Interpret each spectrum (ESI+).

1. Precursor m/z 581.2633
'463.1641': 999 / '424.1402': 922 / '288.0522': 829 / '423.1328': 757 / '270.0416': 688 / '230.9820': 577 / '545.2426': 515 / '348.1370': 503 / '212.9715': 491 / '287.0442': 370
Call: Losses from the precursor: 2 H2O to 545.2426. Eluted at 279 s.

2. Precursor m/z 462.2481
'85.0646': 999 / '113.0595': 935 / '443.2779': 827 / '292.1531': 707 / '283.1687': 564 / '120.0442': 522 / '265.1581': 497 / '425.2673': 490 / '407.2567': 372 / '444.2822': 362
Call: Best ion formula, uncertain: C25H36NO7+. A better scan would help confirm this. Eluted at 289 s.
Peaks: 85.0646 C5H9O+ | 113.0595 C6H9O2+ | 120.0442 C7H6NO+ | 265.1581 C19H21O+ loss of C6H15NO6 | 283.1687 C19H23O2+ loss of C6H13NO5 | 292.1531 C16H22NO4+ loss of C9H14O3

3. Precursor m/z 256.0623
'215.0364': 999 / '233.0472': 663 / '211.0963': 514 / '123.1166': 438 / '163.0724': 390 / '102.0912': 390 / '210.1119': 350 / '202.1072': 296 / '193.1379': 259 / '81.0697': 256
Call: Low-mass fragments fit 102.0912 C5H12NO+, 81.0697 C6H9+. Eluted at 179 s.

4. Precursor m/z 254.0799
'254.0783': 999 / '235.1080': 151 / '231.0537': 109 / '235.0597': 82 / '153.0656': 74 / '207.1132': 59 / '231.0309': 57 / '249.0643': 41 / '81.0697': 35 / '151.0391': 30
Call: Low-mass fragments fit 81.0697 C6H9+. Eluted at 175 s.

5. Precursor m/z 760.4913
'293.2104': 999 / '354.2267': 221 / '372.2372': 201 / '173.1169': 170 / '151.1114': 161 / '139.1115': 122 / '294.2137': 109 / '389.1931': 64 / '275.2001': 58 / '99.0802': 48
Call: Low-mass fragments fit 173.1169 C9H17O3+, 151.1114 C10H15O+, 139.1115 C9H15O+. Eluted at 295 s.

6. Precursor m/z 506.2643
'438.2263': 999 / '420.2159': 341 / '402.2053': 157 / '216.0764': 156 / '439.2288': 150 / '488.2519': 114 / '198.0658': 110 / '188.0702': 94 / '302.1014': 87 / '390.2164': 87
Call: Best ion formula, uncertain: C29H36N3O5+. Eluted at 313 s.
Peaks: 188.0702 C11H10NO2+ | 198.0658 C11H8N3O+ | 216.0764 C11H10N3O2+ | 302.1014 C16H16NO5+ | 390.2164 C24H28N3O2+ loss of C5H8O3 | 402.2053 C26H28NO3+ loss of C3H8N2O2 | 420.2159 C26H30NO4+ loss of C3H6N2O | 438.2263 C26H32NO5+ loss of C3H4N2 | 488.2519 C29H34N3O4+ loss of H2O

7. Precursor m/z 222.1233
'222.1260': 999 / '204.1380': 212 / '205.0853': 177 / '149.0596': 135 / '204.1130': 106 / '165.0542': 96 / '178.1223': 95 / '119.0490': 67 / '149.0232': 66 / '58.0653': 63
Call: Losses from the precursor: H2O to 204.1130. Low-mass fragments fit 58.0653 C3H8N+. Eluted at 181 s.

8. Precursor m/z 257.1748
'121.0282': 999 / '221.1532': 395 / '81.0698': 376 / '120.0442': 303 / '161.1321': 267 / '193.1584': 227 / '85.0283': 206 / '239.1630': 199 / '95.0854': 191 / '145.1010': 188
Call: C14H25O4+; most likely C14H24O4 as [M+H]+. No structure assigned. Eluted at 262 s.
Peaks: 81.0698 C6H9+ loss of C8H16O4 | 85.0283 C4H5O2+ loss of C10H20O2 | 95.0854 C7H11+ loss of C7H14O4 | 121.0282 C7H5O2+ loss of C7H20O2 | 145.1010 C11H13+ loss of C3H12O4 | 161.1321 C12H17+ loss of C2H8O4 | 193.1584 C13H21O+ loss of CH2O2 + H2O | 221.1532 C14H21O2+ loss of 2 H2O | 239.1630 C14H23O3+ loss of H2O

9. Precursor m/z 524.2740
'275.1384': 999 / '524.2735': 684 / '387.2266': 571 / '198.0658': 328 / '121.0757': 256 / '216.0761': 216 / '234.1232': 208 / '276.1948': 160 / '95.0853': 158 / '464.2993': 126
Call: Best ion formula, uncertain: C29H38N3O6+. This ion alone may not settle the call. Eluted at 309 s.
Peaks: 95.0853 C7H11+ | 121.0757 C7H9N2+ | 198.0658 C11H8N3O+ | 216.0761 C11H10N3O2+ | 234.1232 C12H16N3O2+ | 275.1384 C15H19N2O3+ | 276.1948 C17H26NO2+ | 387.2266 C22H31N2O4+ loss of C7H7NO2 | 524.2735 C29H38N3O6+ (precursor)

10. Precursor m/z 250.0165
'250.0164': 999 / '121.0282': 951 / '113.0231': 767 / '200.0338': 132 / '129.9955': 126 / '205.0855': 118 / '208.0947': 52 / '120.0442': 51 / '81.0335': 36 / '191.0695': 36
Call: C11H8NO4S+; most likely C11H7NO4S as [M+H]+. No structure assigned. A better scan would help confirm this. Eluted at 224 s.
Peaks: 113.0231 C5H5O3+ loss of C6H3NOS | 120.0442 C7H6NO+ loss of C4H2O3S | 121.0282 C7H5O2+ loss of C4H3NO2S | 129.9955 C4H4NO2S+ loss of C7H4O2 | 200.0338 C11H6NO3+ loss of H2OS | 250.0164 C11H8NO4S+ (precursor)

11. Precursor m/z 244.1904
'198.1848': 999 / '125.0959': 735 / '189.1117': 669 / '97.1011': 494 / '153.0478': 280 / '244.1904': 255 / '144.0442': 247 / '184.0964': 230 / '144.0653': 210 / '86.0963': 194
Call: Best ion formula, uncertain: C13H26NO3+. Eluted at 206 s.
Peaks: 86.0963 C5H12N+ loss of C8H14O3 | 97.1011 C7H13+ loss of C6H13NO3 | 125.0959 C8H13O+ loss of C5H13NO2 | 144.0653 C6H10NO3+ loss of C7H16 | 198.1848 C12H24NO+ loss of CH2O2 | 244.1904 C13H26NO3+ (precursor)

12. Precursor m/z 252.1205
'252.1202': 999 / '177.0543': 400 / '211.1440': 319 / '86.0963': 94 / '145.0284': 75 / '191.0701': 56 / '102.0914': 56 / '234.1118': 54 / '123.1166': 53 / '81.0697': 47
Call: Composition C11H19NNaO4+; not identified further. This ion alone may not settle the call. Eluted at 154 s.

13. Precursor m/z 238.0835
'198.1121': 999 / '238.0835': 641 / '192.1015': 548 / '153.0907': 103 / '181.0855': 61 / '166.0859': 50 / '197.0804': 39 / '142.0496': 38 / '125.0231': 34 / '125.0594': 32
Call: Composition C13H13NNaO2+; not identified further. This ion alone may not settle the call. Much of the strong signal is not assigned to this ion. Eluted at 210 s.

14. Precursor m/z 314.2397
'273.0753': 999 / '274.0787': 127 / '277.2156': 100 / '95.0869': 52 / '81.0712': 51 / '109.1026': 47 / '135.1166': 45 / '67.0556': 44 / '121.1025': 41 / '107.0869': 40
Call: Best ion formula, uncertain: C18H33O4+. What was isolated is the M+1 isotope of that ion. Eluted at 325 s.

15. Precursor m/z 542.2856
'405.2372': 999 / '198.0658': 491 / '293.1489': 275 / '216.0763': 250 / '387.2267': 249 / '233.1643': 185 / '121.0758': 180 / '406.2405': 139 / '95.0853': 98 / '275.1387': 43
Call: Low-mass fragments fit 121.0758 C7H9N2+, 95.0853 C7H11+. Eluted at 293 s.

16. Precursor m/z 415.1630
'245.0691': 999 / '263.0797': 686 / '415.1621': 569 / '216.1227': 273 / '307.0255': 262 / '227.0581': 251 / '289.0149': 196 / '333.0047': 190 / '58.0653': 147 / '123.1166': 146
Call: Low-mass fragments fit 123.1166 C9H15+, 58.0653 C3H8N+. Eluted at 209 s.

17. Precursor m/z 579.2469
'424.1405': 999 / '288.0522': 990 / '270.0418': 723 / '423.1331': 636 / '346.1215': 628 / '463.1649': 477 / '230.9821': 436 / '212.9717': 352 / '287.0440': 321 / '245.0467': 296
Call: Unassigned. Eluted at 266 s.

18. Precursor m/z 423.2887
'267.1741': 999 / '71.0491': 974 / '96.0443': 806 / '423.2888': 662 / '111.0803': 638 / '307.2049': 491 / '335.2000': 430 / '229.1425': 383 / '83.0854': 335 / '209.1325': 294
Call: Best ion formula, uncertain: C28H39O3+. Eluted at 267 s.
Peaks: 71.0491 C4H7O+ | 83.0854 C6H11+ | 111.0803 C7H11O+ | 209.1325 C16H17+ | 267.1741 C19H23O+ loss of C9H16O2 | 307.2049 C22H27O+ loss of C6H12O2 | 335.2000 C23H27O2+ loss of C5H12O | 423.2888 C28H39O3+ (precursor)

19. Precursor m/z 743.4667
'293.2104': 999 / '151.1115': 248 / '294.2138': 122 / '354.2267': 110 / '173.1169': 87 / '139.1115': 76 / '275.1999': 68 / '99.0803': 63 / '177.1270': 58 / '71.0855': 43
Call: Low-mass fragments fit 173.1169 C9H17O3+, 151.1115 C10H15O+, 139.1115 C9H15O+, 99.0803 C6H11O+. Formula candidates: C38H67N2O12+ 0.35. Eluted at 295 s.

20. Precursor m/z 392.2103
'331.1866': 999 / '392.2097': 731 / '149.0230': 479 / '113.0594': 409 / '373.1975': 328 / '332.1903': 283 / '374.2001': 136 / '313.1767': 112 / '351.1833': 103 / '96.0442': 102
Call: Low-mass fragments fit 113.0594 C6H9O2+, 96.0442 C5H6NO+. Eluted at 308 s.

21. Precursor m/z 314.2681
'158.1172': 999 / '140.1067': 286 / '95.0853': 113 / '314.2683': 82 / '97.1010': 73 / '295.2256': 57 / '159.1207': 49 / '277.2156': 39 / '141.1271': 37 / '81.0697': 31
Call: C18H36NO3+; most likely C18H35NO3 as [M+H]+. No structure assigned. Eluted at 298 s.
Peaks: 95.0853 C7H11+ | 97.1010 C7H13+ | 140.1067 C8H14NO+ loss of C10H22O2 | 158.1172 C8H16NO2+ loss of C10H20O | 314.2683 C18H36NO3+ (precursor)

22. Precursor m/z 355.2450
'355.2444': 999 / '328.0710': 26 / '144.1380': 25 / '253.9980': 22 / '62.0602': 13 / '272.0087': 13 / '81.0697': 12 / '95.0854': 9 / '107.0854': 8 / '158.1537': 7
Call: Composition C18H36NaO5+; not identified further. This ion alone may not settle the call. Eluted at 275 s.

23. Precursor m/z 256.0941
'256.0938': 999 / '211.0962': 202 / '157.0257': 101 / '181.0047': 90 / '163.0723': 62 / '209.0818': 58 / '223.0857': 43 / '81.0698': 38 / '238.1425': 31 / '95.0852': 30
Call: C13H15NNaO3+; most likely C13H15NO3 as [M+Na]+. No structure assigned. This ion alone may not settle the call. Eluted at 196 s.
Peaks: 81.0698 C6H9+ loss of C7H6NNaO3 | 95.0852 C7H11+ loss of C6H4NNaO3 | 157.0257 C8H6NaO2+ loss of C5H9NO | 163.0723 C8H12NaO2+ loss of C5H3NO | 211.0962 C12H14NNaO+• | 256.0938 C13H15NNaO3+ (precursor)

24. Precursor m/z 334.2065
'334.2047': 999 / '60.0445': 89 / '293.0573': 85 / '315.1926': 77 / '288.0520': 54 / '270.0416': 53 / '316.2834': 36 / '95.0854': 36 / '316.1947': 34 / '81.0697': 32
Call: Low-mass fragments fit 95.0854 C7H11+, 81.0697 C6H9+, 60.0445 C2H6NO+. Eluted at 312 s.

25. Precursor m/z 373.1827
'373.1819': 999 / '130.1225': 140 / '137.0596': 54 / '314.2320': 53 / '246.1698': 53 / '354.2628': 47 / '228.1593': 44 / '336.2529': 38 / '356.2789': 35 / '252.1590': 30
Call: Low-mass fragments fit 137.0596 C8H9O2+, 130.1225 C7H16NO+. Eluted at 222 s.

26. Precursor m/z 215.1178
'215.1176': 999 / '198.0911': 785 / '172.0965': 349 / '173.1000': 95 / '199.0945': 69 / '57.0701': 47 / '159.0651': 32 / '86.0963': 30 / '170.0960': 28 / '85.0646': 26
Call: Best ion formula, uncertain: C13H15N2O+. Eluted at 202 s.
Peaks: 57.0701 C4H9+ loss of C9H6N2O | 198.0911 C13H12NO+ loss of NH3 | 215.1176 C13H15N2O+ (precursor)

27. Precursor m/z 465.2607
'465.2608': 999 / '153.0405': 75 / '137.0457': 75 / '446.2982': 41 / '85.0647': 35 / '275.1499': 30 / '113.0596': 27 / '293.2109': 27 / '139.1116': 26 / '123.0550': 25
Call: Best ion formula, uncertain: C27H38NaO5+. This ion alone may not settle the call. Eluted at 272 s.

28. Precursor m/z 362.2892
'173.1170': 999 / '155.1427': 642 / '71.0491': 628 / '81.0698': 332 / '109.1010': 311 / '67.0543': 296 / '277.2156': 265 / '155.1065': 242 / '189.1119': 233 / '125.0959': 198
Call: Tentatively the lipid FA 19:1;O3 (C19H36O5, [M+NH4]+). Eluted at 317 s.
Peaks: 67.0543 C5H7+ | 71.0491 C4H7O+ | 81.0698 C6H9+ | 109.1010 C8H13+ | 125.0959 C8H13O+ | 155.1065 C9H15O2+ | 155.1427 C10H19O+ | 173.1170 C9H17O3+ loss of C10H23NO2 | 189.1119 C9H17O4+ loss of C10H23NO | 277.2156 C18H29O2+ loss of CH11NO3

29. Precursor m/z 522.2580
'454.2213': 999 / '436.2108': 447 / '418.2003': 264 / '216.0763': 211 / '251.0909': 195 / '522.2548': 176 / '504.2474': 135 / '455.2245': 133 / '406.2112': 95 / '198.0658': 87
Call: C29H36N3O6+; most likely C29H35N3O6 as [M+H]+. No structure assigned. A better scan would help confirm this. Eluted at 265 s.
Peaks: 198.0658 C11H8N3O+ | 216.0763 C11H10N3O2+ | 251.0909 C13H15O5+ | 406.2112 C24H28N3O3+ loss of C5H8O3 | 418.2003 C26H28NO4+ loss of C3H8N2O2 | 436.2108 C26H30NO5+ loss of C3H6N2O | 454.2213 C26H32NO6+ loss of C3H4N2 | 504.2474 C29H34N3O5+ loss of H2O | 522.2548 C29H36N3O6+ (precursor)

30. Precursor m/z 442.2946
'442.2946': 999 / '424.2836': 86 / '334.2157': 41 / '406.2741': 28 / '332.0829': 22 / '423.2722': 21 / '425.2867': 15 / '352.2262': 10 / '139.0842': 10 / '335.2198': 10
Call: C27H40NO4+; most likely C27H39NO4 as [M+H]+. No structure assigned. Eluted at 211 s.

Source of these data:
Sample origin: Alternaria
Acquired on: Q Exactive
Preparation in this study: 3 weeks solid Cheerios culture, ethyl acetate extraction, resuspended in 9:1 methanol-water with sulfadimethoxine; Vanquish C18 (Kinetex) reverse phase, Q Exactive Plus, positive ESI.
Material: fungal culture extract
Time: 3 weeks
Method: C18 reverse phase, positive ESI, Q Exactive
Extract: ethyl acetate
Study: Chemical and Genetic Fungal Diversity
